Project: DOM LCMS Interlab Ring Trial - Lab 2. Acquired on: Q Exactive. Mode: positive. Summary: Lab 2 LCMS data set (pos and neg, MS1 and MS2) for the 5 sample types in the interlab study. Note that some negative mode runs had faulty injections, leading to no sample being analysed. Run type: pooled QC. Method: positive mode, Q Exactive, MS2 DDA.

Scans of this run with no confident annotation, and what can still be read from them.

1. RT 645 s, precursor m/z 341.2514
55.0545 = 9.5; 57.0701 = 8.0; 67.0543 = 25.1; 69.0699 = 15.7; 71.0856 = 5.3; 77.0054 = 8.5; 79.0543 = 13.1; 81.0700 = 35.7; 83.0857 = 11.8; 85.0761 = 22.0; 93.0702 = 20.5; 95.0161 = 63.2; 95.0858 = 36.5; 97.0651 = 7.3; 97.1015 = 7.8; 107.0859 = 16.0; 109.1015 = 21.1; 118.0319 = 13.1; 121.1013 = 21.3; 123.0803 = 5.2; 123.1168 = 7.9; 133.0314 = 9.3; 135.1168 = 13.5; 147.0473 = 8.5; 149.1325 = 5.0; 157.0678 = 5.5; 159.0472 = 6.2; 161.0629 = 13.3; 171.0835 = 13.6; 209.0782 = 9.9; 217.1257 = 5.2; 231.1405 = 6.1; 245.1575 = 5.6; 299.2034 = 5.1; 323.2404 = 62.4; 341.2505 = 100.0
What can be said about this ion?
Mass differences fit H2O to 323.2404. Low-mass fragments fit 149.1325 C11H17+, 135.1168 C10H15+, 109.1015 C8H13+, 107.0859 C8H11+, 97.1015 C7H13+, 97.0651 C6H9O+, 95.0858 C7H11+, 93.0702 C7H9+, 85.0761 C4H9N2+, 83.0857 C6H11+, 81.0700 C6H9+, 79.0543 C6H7+, 71.0856 C5H11+, 69.0699 C5H9+, 67.0543 C5H7+, 57.0701 C4H9+, 55.0545 C4H7+. Formula candidates: C20H37O2S+ (76% of fragment height).

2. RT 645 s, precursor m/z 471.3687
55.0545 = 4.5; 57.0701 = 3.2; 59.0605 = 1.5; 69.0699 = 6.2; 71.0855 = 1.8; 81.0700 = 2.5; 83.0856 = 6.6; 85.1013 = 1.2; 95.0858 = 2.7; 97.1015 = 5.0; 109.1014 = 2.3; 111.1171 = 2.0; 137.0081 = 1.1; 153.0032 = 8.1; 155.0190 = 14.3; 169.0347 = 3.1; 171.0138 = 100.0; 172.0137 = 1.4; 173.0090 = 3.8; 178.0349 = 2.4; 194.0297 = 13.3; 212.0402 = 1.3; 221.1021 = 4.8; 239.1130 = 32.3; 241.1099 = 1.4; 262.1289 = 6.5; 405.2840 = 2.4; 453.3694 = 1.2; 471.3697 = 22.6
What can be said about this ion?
Low-mass fragments fit 97.1015 C7H13+, 83.0856 C6H11+, 69.0699 C5H9+.

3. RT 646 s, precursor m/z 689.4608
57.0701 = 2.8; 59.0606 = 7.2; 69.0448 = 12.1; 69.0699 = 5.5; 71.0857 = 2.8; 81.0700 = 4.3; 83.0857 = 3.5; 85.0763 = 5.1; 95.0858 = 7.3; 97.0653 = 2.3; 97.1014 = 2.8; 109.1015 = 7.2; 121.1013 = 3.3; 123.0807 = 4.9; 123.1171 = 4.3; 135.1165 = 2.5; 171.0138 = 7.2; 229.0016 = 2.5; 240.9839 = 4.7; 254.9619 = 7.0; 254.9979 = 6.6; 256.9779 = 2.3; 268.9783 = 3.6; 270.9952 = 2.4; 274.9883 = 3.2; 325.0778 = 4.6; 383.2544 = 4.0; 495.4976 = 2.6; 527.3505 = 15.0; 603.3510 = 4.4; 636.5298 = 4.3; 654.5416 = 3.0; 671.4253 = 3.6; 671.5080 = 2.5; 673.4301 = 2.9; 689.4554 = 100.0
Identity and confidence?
Low-mass fragments fit 109.1015 C8H13+, 97.1014 C7H13+, 97.0653 C6H9O+, 95.0858 C7H11+, 85.0763 C4H9N2+, 83.0857 C6H11+, 81.0700 C6H9+, 71.0857 C5H11+, 69.0699 C5H9+, 69.0448 C3H5N2+, 59.0606 C2H7N2+, 57.0701 C4H9+.

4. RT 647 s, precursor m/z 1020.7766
71.0857 = 2.5; 79.0547 = 2.6; 81.0702 = 3.2; 83.0858 = 3.2; 85.0763 = 3.7; 87.0443 = 3.6; 93.0702 = 3.1; 95.0859 = 5.5 C7H11+; 97.0651 = 5.8 C6H9O+; 97.1017 = 7.3 C7H13+; 99.0441 = 3.1; 99.0809 = 5.4 C6H11O+; 100.0762 = 4.6; 101.0965 = 11.5 C6H13O+; 107.0857 = 2.6; 109.1016 = 5.8 C8H13+; 115.0757 = 8.0 C6H11O2+; 115.1120 = 78.8 C7H15O+; 117.0913 = 37.5 C6H13O2+; 119.0849 = 5.1 C9H11+; 121.1013 = 2.5; 123.0808 = 6.2; 123.1172 = 4.2; 137.0959 = 2.4; 137.1325 = 2.3; 145.1015 = 3.0; 156.1384 = 2.8; 159.1381 = 4.6 C9H19O2+; 173.1536 = 100.0 C10H21O2+; 173.1760 = 2.6; 175.1330 = 8.2 C9H19O3+; 231.1954 = 13.3 C13H27O3+; 233.1745 = 3.5; 429.4586 = 2.3; 967.6575 = 3.1; 1003.7263 = 3.0
Best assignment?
Tentative composition C52H110NO17+. Confidence 0.64.
Ranked candidates for C52H106O17 [M+NH4]+: 48% CCCCOCC(C)OCC(C)OCC(C)OCC(C)OCC(C)OCC(C)OCC(C)OCC(C)OCC(C)OCC(C)OCC(C)OCC(C)OCC(C)OCC(C)OCC(C)OCC(C)O; 52% other

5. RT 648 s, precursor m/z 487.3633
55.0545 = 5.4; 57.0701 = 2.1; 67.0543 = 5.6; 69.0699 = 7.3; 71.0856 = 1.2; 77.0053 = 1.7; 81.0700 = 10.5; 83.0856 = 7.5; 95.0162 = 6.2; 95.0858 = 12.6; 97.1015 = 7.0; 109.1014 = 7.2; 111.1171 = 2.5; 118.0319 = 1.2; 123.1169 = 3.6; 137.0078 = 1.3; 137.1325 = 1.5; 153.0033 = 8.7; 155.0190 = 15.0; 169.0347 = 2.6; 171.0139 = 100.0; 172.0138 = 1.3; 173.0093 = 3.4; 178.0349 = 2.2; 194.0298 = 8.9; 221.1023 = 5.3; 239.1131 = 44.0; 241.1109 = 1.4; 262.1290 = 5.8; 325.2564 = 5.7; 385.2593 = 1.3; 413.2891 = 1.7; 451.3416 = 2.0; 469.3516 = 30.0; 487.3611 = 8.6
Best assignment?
Low-mass fragments fit 109.1014 C8H13+, 97.1015 C7H13+, 95.0858 C7H11+, 83.0856 C6H11+, 81.0700 C6H9+, 69.0699 C5H9+, 67.0543 C5H7+, 55.0545 C4H7+.

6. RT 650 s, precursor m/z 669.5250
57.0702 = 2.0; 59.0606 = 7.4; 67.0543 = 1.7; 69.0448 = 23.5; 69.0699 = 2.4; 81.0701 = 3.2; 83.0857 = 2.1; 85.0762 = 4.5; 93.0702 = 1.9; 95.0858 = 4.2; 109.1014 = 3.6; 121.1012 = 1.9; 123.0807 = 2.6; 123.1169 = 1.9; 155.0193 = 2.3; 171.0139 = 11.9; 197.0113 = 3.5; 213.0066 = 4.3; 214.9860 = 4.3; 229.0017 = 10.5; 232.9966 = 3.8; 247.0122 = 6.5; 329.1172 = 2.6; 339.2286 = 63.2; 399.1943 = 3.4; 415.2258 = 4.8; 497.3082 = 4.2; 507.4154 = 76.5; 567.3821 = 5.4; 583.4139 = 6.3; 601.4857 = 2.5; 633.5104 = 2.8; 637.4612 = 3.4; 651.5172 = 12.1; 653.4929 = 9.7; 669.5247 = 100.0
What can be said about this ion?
Low-mass fragments fit 95.0858 C7H11+, 85.0762 C4H9N2+, 69.0448 C3H5N2+, 59.0606 C2H7N2+.

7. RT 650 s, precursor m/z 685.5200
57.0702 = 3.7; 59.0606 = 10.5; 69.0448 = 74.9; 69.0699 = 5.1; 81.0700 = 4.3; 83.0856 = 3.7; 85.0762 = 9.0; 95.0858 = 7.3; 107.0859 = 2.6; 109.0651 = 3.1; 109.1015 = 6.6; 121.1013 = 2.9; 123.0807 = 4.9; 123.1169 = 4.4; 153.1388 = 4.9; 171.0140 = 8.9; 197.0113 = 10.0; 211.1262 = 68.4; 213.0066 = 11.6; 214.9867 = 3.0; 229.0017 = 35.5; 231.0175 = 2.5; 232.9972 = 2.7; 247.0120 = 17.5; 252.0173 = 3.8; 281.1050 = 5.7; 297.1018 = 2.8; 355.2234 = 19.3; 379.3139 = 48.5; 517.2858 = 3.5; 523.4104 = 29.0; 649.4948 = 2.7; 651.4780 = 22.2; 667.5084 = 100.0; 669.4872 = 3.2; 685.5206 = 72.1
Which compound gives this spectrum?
Mass differences fit H2O to 667.5084. Low-mass fragments fit 109.1015 C8H13+, 95.0858 C7H11+, 85.0762 C4H9N2+, 69.0699 C5H9+, 69.0448 C3H5N2+, 59.0606 C2H7N2+.

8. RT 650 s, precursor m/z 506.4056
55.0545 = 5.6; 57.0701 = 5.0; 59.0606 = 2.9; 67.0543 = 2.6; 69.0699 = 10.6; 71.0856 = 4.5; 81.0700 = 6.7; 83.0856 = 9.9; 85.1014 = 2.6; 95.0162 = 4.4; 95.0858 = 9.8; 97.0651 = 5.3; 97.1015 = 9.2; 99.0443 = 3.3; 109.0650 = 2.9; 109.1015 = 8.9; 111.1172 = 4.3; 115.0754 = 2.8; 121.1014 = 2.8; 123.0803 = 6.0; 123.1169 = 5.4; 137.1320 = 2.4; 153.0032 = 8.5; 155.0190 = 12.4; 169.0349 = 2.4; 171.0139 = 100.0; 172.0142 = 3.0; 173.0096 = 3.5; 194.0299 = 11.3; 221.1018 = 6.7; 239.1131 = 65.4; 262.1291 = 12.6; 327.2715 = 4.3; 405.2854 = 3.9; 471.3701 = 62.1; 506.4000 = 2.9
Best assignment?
Low-mass fragments fit 109.1015 C8H13+, 97.1015 C7H13+, 97.0651 C6H9O+, 95.0858 C7H11+, 83.0856 C6H11+, 81.0700 C6H9+, 69.0699 C5H9+, 57.0701 C4H9+, 55.0545 C4H7+.

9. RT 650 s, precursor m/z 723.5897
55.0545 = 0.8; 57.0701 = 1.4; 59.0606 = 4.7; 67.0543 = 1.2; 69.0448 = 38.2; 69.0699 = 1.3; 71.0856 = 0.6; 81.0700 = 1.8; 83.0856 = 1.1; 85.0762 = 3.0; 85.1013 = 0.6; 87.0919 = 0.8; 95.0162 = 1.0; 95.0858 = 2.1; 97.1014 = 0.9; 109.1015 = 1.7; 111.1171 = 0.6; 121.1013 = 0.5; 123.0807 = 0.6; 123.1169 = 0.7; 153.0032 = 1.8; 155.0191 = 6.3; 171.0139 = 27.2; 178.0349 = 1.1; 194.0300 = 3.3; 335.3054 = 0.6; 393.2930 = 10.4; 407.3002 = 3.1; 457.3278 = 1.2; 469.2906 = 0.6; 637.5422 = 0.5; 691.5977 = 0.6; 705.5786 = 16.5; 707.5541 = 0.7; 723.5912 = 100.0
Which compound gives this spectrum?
Mass differences fit H2O to 705.5786. Low-mass fragments fit 95.0858 C7H11+, 85.0762 C4H9N2+, 69.0448 C3H5N2+, 59.0606 C2H7N2+.

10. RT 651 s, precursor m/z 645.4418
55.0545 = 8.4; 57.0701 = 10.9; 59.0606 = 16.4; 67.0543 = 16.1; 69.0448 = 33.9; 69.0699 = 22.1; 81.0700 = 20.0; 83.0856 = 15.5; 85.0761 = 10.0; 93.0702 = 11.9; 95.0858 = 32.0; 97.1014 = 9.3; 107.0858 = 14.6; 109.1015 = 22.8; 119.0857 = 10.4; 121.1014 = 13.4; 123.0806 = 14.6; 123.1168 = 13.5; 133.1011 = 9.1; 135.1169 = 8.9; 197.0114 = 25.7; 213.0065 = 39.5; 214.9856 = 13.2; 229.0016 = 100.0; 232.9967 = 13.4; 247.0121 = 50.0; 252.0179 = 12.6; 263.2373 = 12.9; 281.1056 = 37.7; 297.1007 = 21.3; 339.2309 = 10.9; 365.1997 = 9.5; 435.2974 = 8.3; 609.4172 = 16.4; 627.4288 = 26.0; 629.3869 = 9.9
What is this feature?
Low-mass fragments fit 135.1169 C10H15+, 133.1011 C10H13+, 119.0857 C9H11+, 109.1015 C8H13+, 107.0858 C8H11+, 97.1014 C7H13+, 95.0858 C7H11+, 93.0702 C7H9+, 85.0761 C4H9N2+, 83.0856 C6H11+, 81.0700 C6H9+, 69.0699 C5H9+, 69.0448 C3H5N2+, 67.0543 C5H7+, 59.0606 C2H7N2+, 57.0701 C4H9+, 55.0545 C4H7+.

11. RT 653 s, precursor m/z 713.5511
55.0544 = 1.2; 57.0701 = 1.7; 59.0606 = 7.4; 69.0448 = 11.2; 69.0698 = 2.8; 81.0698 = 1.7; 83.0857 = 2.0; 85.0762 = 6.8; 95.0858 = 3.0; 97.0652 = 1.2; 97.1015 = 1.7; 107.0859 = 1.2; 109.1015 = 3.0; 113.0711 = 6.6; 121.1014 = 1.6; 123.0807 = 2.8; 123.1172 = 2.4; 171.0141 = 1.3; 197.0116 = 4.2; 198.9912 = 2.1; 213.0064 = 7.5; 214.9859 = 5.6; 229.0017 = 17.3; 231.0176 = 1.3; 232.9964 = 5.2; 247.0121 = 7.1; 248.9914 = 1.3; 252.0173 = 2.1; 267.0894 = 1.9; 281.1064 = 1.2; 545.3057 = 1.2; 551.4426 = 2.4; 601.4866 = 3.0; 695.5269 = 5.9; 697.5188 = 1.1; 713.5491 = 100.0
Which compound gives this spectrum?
Low-mass fragments fit 113.0711 C5H9N2O+, 109.1015 C8H13+, 107.0859 C8H11+, 97.1015 C7H13+, 97.0652 C6H9O+, 95.0858 C7H11+, 85.0762 C4H9N2+, 83.0857 C6H11+, 81.0698 C6H9+, 69.0698 C5H9+, 69.0448 C3H5N2+, 59.0606 C2H7N2+, 57.0701 C4H9+, 55.0544 C4H7+.

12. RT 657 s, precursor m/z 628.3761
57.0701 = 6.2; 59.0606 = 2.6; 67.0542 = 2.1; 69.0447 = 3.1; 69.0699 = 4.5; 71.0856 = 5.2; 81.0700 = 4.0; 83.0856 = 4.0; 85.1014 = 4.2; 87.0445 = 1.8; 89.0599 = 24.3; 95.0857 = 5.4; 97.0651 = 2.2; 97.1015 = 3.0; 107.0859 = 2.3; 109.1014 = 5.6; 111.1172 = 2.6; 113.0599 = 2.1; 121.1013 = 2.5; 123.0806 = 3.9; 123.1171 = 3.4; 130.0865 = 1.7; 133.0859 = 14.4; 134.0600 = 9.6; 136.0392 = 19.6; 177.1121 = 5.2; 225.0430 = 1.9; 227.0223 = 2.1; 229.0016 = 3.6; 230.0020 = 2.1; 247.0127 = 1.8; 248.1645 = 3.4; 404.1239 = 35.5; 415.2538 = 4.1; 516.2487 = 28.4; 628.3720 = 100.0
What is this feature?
Low-mass fragments fit 136.0392 C7H6NO2+, 134.0600 C8H8NO+, 133.0859 C6H13O3+, 113.0599 C6H9O2+, 111.1172 C8H15+, 109.1014 C8H13+, 107.0859 C8H11+, 97.1015 C7H13+, 97.0651 C6H9O+, 95.0857 C7H11+, 89.0599 C4H9O2+, 87.0445 C4H7O2+, 85.1014 C6H13+, 83.0856 C6H11+, 81.0700 C6H9+, 71.0856 C5H11+, 69.0699 C5H9+, 69.0447 C3H5N2+, 67.0542 C5H7+, 59.0606 C2H7N2+, 57.0701 C4H9+. Often a marker: 133.0859 (polyethylene glycol unit), 89.0599 (polyethylene glycol unit); isomers are possible.

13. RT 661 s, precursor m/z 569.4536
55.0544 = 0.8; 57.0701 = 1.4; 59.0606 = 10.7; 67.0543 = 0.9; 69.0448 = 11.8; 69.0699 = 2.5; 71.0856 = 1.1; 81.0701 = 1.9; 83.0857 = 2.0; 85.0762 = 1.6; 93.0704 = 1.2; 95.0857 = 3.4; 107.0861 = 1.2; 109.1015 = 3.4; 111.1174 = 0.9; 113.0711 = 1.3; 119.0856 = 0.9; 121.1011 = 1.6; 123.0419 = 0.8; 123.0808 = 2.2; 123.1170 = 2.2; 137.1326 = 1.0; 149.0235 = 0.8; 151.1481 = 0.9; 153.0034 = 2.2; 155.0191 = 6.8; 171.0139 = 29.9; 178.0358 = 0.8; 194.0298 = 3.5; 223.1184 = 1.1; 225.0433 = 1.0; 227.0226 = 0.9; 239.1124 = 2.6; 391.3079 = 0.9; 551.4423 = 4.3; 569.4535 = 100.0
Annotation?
Mass differences fit H2O to 551.4423. Low-mass fragments fit 109.1015 C8H13+, 95.0857 C7H11+, 85.0762 C4H9N2+, 83.0857 C6H11+, 81.0701 C6H9+, 69.0699 C5H9+, 69.0448 C3H5N2+, 59.0606 C2H7N2+.

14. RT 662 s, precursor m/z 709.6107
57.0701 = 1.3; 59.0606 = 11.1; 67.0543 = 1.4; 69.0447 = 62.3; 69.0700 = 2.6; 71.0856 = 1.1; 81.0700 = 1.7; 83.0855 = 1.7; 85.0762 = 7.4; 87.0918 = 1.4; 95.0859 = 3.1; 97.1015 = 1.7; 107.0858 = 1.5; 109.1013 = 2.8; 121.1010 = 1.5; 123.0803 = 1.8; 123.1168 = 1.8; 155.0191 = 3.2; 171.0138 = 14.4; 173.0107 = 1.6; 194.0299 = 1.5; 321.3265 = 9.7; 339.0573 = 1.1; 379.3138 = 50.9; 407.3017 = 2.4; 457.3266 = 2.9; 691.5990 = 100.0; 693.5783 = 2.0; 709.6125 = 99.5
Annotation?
Low-mass fragments fit 85.0762 C4H9N2+, 69.0447 C3H5N2+, 59.0606 C2H7N2+.

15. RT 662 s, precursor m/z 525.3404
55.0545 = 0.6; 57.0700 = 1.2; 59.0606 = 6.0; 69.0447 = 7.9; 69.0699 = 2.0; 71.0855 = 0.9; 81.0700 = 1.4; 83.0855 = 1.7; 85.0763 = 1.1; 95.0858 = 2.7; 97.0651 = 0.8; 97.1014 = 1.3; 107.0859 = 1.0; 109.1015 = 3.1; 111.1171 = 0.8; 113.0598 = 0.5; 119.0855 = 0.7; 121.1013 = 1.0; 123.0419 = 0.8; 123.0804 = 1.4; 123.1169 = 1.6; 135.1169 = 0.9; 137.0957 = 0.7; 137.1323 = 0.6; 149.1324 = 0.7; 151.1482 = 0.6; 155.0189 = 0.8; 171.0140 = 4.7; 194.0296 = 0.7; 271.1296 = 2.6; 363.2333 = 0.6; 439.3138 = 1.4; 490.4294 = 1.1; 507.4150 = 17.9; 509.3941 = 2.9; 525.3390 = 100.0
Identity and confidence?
Low-mass fragments fit 135.1169 C10H15+, 109.1015 C8H13+, 107.0859 C8H11+, 97.1014 C7H13+, 95.0858 C7H11+, 85.0763 C4H9N2+, 83.0855 C6H11+, 81.0700 C6H9+, 71.0855 C5H11+, 69.0699 C5H9+, 69.0447 C3H5N2+, 59.0606 C2H7N2+, 57.0700 C4H9+.

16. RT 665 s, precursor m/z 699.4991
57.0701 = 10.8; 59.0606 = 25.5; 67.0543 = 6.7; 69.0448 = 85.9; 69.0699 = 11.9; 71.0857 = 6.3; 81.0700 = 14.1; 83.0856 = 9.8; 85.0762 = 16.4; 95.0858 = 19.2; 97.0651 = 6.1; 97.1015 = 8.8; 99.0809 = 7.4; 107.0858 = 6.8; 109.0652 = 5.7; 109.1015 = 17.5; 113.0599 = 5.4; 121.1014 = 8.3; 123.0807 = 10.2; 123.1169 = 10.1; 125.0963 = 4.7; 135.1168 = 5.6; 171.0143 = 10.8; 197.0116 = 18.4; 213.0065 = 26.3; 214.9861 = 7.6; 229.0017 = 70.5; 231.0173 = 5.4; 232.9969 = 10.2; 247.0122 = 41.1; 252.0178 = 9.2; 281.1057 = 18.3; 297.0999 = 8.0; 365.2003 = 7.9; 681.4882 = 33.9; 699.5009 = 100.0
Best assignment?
Mass differences fit H2O to 681.4882. Low-mass fragments fit 135.1168 C10H15+, 125.0963 C8H13O+, 113.0599 C6H9O2+, 109.1015 C8H13+, 109.0652 C7H9O+, 107.0858 C8H11+, 99.0809 C6H11O+, 97.1015 C7H13+, 97.0651 C6H9O+, 95.0858 C7H11+, 85.0762 C4H9N2+, 83.0856 C6H11+, 81.0700 C6H9+, 71.0857 C5H11+, 69.0699 C5H9+, 69.0448 C3H5N2+, 67.0543 C5H7+, 59.0606 C2H7N2+, 57.0701 C4H9+. Formula candidates: C38H71N2O7S+ (96% of fragment height).
